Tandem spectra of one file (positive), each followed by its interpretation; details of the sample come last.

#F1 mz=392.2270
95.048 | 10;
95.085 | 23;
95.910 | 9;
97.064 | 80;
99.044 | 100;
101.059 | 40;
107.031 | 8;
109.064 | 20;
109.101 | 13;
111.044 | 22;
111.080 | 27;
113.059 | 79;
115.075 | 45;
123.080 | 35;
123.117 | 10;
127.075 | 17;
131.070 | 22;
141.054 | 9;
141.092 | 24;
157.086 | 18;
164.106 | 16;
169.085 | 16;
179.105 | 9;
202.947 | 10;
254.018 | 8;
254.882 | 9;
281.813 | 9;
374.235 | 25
Best ion formula, uncertain: C18H34NO8+. RT = 129 s.
Assigned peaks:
169.085 C9H13O3+
164.106 C10H14NO+
157.086 C8H13O3+
141.092 C8H13O2+
141.054 C7H9O3+
131.070 C6H11O3+
127.075 C7H11O2+
123.117 C9H15+
123.080 C8H11O+
115.075 C6H11O2+
113.059 C6H9O2+
111.080 C7H11O+
111.044 C6H7O2+
109.101 C8H13+
109.064 C7H9O+
101.059 C5H9O2+
99.044 C5H7O2+
97.064 C6H9O+
95.085 C7H11+
95.048 C6H7O+

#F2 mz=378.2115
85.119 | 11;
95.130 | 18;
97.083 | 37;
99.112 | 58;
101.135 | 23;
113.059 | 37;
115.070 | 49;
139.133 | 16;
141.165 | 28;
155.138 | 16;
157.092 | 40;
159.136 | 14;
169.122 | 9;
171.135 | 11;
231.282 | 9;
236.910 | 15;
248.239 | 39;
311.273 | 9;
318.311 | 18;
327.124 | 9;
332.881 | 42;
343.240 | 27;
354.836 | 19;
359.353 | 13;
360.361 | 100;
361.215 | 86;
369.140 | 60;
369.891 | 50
By mass alone: 169.122 C10H17O2+. RT = 132 s

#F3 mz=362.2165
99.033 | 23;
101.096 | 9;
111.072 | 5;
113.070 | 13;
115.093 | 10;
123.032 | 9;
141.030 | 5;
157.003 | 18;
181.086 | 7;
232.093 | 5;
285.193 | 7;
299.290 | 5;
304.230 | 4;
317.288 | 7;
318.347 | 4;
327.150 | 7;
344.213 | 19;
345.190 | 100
Ion C17H32NO7+, likely [M+NH4]+ of C17H28O7; structure open. This scan alone may not settle the call. RT = 133 s.
Assigned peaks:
345.190 C17H29O7+ (loss of NH3)
181.086 C10H13O3+
101.096 C6H13O+

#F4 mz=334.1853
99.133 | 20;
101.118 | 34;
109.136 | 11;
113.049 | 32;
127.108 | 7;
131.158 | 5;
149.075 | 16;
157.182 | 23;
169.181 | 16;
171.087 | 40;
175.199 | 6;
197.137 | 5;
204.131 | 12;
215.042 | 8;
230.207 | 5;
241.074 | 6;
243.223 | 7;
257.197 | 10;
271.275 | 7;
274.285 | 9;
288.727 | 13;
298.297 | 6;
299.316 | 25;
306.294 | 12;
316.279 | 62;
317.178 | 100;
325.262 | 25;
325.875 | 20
Composition C15H28NO7+; not identified further. This scan alone may not settle the call. Some main peaks are unassigned, so the spectrum may be mixed. RT = 133 s

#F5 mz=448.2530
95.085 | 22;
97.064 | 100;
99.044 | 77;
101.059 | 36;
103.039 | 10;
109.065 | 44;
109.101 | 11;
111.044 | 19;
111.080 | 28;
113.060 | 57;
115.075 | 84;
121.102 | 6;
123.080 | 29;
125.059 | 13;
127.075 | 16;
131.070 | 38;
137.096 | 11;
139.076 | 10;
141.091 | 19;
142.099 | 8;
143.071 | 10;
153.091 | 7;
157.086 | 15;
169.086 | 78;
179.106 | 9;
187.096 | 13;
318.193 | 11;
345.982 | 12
Best ion formula, uncertain: C21H38NO9+. RT = 136 s.
Assigned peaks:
187.096 C9H15O4+
179.106 C11H15O2+
169.086 C9H13O3+
157.086 C8H13O3+
153.091 C9H13O2+
143.071 C7H11O3+
141.091 C8H13O2+
139.076 C8H11O2+
137.096 C9H13O+
131.070 C6H11O3+
127.075 C7H11O2+
125.059 C7H9O2+
123.080 C8H11O+
121.102 C9H13+
115.075 C6H11O2+
113.060 C6H9O2+
111.080 C7H11O+
111.044 C6H7O2+
109.101 C8H13+
109.065 C7H9O+
103.039 C4H7O3+
101.059 C5H9O2+
99.044 C5H7O2+
97.064 C6H9O+
95.085 C7H11+

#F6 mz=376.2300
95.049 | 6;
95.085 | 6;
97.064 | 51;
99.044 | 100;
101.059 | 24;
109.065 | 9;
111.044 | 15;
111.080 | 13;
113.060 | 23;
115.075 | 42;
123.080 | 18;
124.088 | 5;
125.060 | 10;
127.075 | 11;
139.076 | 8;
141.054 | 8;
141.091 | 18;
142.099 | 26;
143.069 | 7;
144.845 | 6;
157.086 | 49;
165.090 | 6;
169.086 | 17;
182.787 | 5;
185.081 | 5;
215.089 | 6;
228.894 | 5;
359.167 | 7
Tentative formulas, best first: C16H35NNaO7+ 0.77. If right, neutral C16H35NO7, [M+Na]+. Under C16H35NNaO7+: fragments: 215.089 C8H16NaO5+, 185.081 C9H13O4+, 169.086 C9H13O3+, 165.090 C10H13O2+, 157.086 C8H13O3+, 143.069 C7H11O3+, 141.091 C8H13O2+, 141.054 C7H9O3+, 139.076 C8H11O2+, 127.075 C7H11O2+, 125.060 C7H9O2+, 123.080 C8H11O+, 115.075 C6H11O2+, 113.060 C6H9O2+, 111.080 C7H11O+, 111.044 C6H7O2+, 109.065 C7H9O+, 101.059 C5H9O2+, 99.044 C5H7O2+, 97.064 C6H9O+, 95.085 C7H11+, 95.049 C6H7O+. RT = 136 s

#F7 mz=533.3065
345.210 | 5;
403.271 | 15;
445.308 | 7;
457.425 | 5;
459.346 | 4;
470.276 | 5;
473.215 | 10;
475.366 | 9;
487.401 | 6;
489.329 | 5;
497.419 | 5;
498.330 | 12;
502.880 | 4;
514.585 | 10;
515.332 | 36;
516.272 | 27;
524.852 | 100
Best ion formula, uncertain: C30H45O8+. This scan alone may not settle the call. Some main peaks are unassigned, so the spectrum may be mixed. RT = 139 s

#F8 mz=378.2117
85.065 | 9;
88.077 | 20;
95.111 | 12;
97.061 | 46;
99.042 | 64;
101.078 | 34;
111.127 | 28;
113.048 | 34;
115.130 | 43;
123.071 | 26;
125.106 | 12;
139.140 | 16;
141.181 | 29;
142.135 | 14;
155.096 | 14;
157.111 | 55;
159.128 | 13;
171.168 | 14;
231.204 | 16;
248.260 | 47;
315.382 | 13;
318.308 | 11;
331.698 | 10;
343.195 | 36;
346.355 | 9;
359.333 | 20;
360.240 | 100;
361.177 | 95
By mass alone: 125.106 C7H13N2+, 85.065 C5H9O+. RT = 142 s

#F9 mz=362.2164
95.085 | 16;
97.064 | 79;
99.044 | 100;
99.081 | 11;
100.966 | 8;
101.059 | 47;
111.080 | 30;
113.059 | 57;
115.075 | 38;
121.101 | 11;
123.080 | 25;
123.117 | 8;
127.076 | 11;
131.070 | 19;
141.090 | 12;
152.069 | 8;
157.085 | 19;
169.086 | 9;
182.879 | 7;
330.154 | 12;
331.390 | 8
Ion C17H32NO7+, likely [M+NH4]+ of C17H28O7; structure open. RT = 142 s.
Assigned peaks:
169.086 C9H13O3+
157.085 C8H13O3+
152.069 C8H10NO2+
141.090 C8H13O2+
131.070 C6H11O3+
127.076 C7H11O2+
123.117 C9H15+
123.080 C8H11O+
121.101 C9H13+
115.075 C6H11O2+
113.059 C6H9O2+
111.080 C7H11O+
101.059 C5H9O2+
99.081 C6H11O+
99.044 C5H7O2+
97.064 C6H9O+
95.085 C7H11+

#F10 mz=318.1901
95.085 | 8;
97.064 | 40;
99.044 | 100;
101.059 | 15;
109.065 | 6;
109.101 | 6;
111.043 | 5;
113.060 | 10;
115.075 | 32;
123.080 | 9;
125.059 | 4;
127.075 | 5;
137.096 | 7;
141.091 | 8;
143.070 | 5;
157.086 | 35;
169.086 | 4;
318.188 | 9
Ion C15H28NO6+, likely [M+NH4]+ of C15H24O6; structure open. RT = 143 s.
Structure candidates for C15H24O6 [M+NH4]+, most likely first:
CC=COC1C(C2COC(C)(C)O2)OC2OC(C)(C)OC21 0.11
other 0.89
Assigned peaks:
318.188 precursor
169.086 C9H13O3+
157.086 C8H13O3+
143.070 C7H11O3+
141.091 C8H13O2+
137.096 C9H13O+
127.075 C7H11O2+
125.059 C7H9O2+
123.080 C8H11O+
115.075 C6H11O2+
113.060 C6H9O2+
111.043 C6H7O2+
109.101 C8H13+
109.065 C7H9O+
101.059 C5H9O2+
99.044 C5H7O2+
97.064 C6H9O+
95.085 C7H11+

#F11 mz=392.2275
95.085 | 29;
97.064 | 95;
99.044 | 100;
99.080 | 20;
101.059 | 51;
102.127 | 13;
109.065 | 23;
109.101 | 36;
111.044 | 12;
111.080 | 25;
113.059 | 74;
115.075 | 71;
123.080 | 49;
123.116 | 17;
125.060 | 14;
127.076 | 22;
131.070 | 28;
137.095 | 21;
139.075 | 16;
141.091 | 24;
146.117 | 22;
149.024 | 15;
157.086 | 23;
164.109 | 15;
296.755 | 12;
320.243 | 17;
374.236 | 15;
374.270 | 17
Best ion formula, uncertain: C18H34NO8+. RT = 146 s.
Assigned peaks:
320.243 C16H34NO5+ (loss of C2O3)
157.086 C8H13O3+
149.024 C8H5O3+
141.091 C8H13O2+
139.075 C8H11O2+
137.095 C9H13O+
131.070 C6H11O3+
127.076 C7H11O2+
125.060 C7H9O2+
123.116 C9H15+
123.080 C8H11O+
115.075 C6H11O2+
113.059 C6H9O2+
111.080 C7H11O+
111.044 C6H7O2+
109.101 C8H13+
109.065 C7H9O+
101.059 C5H9O2+
99.080 C6H11O+
99.044 C5H7O2+
97.064 C6H9O+
95.085 C7H11+

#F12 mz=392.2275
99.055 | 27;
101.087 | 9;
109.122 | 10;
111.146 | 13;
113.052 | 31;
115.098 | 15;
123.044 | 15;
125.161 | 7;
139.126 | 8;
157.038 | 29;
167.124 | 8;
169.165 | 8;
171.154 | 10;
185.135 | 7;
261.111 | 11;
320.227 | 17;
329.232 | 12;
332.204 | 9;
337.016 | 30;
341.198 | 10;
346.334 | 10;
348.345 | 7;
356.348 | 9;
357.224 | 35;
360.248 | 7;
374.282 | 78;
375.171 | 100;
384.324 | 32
Best ion formula, uncertain: C18H34NO8+. This scan alone may not settle the call. Some main peaks are unassigned, so the spectrum may be mixed. RT = 146 s

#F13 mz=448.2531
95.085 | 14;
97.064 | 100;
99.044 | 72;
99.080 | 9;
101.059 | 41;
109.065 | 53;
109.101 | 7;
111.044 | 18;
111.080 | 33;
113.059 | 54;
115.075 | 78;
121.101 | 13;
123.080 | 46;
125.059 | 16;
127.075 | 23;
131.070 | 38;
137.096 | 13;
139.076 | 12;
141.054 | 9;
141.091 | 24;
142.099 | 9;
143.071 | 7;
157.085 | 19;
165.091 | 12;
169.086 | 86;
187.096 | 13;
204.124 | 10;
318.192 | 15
Best ion formula, uncertain: C21H38NO9+. RT = 146 s.
Assigned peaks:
187.096 C9H15O4+
169.086 C9H13O3+
165.091 C10H13O2+
157.085 C8H13O3+
143.071 C7H11O3+
141.091 C8H13O2+
141.054 C7H9O3+
139.076 C8H11O2+
137.096 C9H13O+
131.070 C6H11O3+
127.075 C7H11O2+
125.059 C7H9O2+
123.080 C8H11O+
121.101 C9H13+
115.075 C6H11O2+
113.059 C6H9O2+
111.080 C7H11O+
111.044 C6H7O2+
109.101 C8H13+
109.065 C7H9O+
101.059 C5H9O2+
99.080 C6H11O+
99.044 C5H7O2+
97.064 C6H9O+
95.085 C7H11+

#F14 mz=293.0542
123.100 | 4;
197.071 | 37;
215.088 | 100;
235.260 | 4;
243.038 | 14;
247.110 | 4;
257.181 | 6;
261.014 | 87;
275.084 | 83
Likely inorganic or metal-containing ion. This scan alone may not settle the call. RT = 148 s

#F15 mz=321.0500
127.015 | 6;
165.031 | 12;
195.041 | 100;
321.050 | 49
Tentative formulas, best first: C8H19O9P2+ 0.15. RT = 148 s

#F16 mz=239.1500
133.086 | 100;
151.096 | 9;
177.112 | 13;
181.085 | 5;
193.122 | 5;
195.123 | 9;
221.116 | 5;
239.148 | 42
By mass alone: 151.096 C6H15O4+, 133.086 C6H13O3+. Often a marker: 133.086 (polyethylene glycol unit); isomers are possible. RT = 149 s

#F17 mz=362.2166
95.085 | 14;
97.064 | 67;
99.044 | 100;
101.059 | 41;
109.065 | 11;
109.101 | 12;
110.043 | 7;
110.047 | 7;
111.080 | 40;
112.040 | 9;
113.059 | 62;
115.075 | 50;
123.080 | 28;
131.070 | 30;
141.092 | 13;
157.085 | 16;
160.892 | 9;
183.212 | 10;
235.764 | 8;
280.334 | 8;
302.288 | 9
Ion C17H32NO7+, likely [M+NH4]+ of C17H28O7; structure open. RT = 151 s.
Assigned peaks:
157.085 C8H13O3+
141.092 C8H13O2+
131.070 C6H11O3+
123.080 C8H11O+
115.075 C6H11O2+
113.059 C6H9O2+
111.080 C7H11O+
109.101 C8H13+
109.065 C7H9O+
101.059 C5H9O2+
99.044 C5H7O2+
97.064 C6H9O+
95.085 C7H11+

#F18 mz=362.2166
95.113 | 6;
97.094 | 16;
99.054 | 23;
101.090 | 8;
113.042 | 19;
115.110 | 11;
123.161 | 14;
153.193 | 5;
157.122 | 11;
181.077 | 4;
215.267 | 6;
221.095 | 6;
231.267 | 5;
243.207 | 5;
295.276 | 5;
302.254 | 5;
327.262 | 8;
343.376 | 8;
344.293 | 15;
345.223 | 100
Composition C17H32NO7+; not identified further. This scan alone may not settle the call. Some main peaks are unassigned, so the spectrum may be mixed. RT = 152 s

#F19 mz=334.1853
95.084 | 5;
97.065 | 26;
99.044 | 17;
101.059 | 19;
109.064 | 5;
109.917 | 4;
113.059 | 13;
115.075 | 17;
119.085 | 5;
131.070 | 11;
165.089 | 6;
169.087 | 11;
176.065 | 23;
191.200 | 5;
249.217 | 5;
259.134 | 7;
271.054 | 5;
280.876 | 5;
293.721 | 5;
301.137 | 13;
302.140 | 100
Best ion formula, uncertain: C15H28NO7+. The call may need more than this one scan. RT = 152 s

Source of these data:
Organism or sample type: Homo sapiens
Mass spectrometer: LTQ Velos ETD
This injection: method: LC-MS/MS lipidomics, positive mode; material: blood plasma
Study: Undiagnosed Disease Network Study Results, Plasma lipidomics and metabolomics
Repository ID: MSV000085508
